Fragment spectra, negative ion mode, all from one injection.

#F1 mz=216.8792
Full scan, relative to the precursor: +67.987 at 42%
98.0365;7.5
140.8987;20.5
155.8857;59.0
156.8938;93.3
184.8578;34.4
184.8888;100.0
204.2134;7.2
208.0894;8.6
Reads as inorganic or metal-containing ion. Estimated probability 0.80. tR 27.2 min. Collision energy 21.5.

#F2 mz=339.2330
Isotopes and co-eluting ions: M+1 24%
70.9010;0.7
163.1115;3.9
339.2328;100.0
Ion formula C23H31O2-; adduct and structure open. This scan alone may not settle the call. tR 27.2 min. Collision energy 21.5.

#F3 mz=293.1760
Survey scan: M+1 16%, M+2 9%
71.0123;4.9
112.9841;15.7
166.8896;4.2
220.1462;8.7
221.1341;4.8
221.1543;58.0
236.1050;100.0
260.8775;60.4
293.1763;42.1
C17H25O4-; most likely C17H26O4 as [M-H]-. No structure assigned. This scan alone may not settle the call. Estimated probability 0.86. tR 27.2 min. Collision energy 21.5.
Peaks:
- 221.1341: C17H17- (H8O4 lost)
- 221.1543: C14H21O2- (C3H4O2 lost)
- 236.1050: C13H16O4-•
- 293.1763: precursor

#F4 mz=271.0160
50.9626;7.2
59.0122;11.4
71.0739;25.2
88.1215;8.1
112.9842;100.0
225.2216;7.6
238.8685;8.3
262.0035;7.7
Reads as inorganic or metal-containing ion. This scan alone may not settle the call. Estimated probability 0.78. The spectrum may be mixed. tR 27.2 min. Collision energy 21.5.

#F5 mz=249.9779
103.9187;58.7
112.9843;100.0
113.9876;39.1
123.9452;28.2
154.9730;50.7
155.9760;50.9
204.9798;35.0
Reads as inorganic or metal-containing ion. Estimated probability 0.80. The spectrum may be mixed. tR 27.1 min. Collision energy 21.5.

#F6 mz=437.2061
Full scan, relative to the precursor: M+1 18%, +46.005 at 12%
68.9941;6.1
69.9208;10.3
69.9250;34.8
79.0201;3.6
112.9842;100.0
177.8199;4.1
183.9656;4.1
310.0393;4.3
Best ion formula, uncertain: C23H30N2NaO5-. Another ion of the same compound would help confirm this. tR 27.2 min. Collision energy 21.5.

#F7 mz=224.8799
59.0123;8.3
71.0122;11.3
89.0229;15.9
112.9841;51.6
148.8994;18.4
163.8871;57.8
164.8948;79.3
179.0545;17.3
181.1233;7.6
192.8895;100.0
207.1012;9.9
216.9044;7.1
Reads as inorganic or metal-containing ion. Estimated probability 0.80. The spectrum may be mixed. tR 27.2 min. Collision energy 21.5.

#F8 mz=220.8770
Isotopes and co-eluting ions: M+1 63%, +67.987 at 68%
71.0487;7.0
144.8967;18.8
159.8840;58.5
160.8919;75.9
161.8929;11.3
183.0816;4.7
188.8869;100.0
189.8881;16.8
Reads as inorganic or metal-containing ion. Estimated probability 0.80. tR 27.2 min. Collision energy 21.5.

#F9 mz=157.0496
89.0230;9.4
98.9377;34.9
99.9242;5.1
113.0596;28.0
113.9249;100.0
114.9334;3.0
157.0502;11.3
Reads as inorganic or metal-containing ion. Estimated probability 0.80. The spectrum may be mixed. tR 27.2 min. Collision energy 21.5.

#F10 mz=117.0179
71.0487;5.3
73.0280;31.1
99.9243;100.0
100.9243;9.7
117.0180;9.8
Reads as inorganic or metal-containing ion. Estimated probability 0.80. The spectrum may be mixed. tR 27.2 min. Collision energy 21.5.

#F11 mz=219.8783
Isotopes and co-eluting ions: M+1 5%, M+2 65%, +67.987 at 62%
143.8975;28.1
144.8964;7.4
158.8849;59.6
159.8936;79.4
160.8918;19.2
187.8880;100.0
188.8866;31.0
Reads as inorganic or metal-containing ion. Estimated probability 0.80. tR 27.2 min. Collision energy 21.5.

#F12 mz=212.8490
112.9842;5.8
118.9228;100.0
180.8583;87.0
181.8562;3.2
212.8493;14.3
Reads as inorganic or metal-containing ion. Estimated probability 0.80. The spectrum may be mixed. tR 27.2 min. Collision energy 21.5.

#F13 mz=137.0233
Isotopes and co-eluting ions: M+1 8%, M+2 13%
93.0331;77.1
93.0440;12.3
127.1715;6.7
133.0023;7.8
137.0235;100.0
Reads as inorganic or metal-containing ion. This scan alone may not settle the call. Estimated probability 0.78. tR 27.2 min. Collision energy 21.5.

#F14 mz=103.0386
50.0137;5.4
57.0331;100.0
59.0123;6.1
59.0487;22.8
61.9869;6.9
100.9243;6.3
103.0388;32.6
Losses from the precursor: CO2 to 59.0487, CH2O2 to 57.0331. No formula scored well. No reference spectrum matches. tR 27.2 min. Collision energy 21.5.

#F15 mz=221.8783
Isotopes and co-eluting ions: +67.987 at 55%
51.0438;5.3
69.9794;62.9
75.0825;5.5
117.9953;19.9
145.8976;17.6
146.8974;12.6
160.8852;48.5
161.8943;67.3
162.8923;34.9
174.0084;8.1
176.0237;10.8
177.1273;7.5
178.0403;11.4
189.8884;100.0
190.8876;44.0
Reads as inorganic or metal-containing ion. Estimated probability 0.80. tR 27.2 min. Collision energy 21.5.

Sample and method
Organism or sample type: Solanum lycopersicum
Instrument: Thermo Q Exactive Plus Orbitrap
Preparation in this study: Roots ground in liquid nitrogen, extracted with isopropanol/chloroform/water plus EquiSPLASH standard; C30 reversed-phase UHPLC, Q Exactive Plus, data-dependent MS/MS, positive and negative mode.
Sample metadata: strain: Moneymaker; material: roots; treatment: hypoxia (48 h waterlogging); extract: isopropanol/chloroform/methanol lipid extraction; method: C30 reversed phase, negative mode
Dataset: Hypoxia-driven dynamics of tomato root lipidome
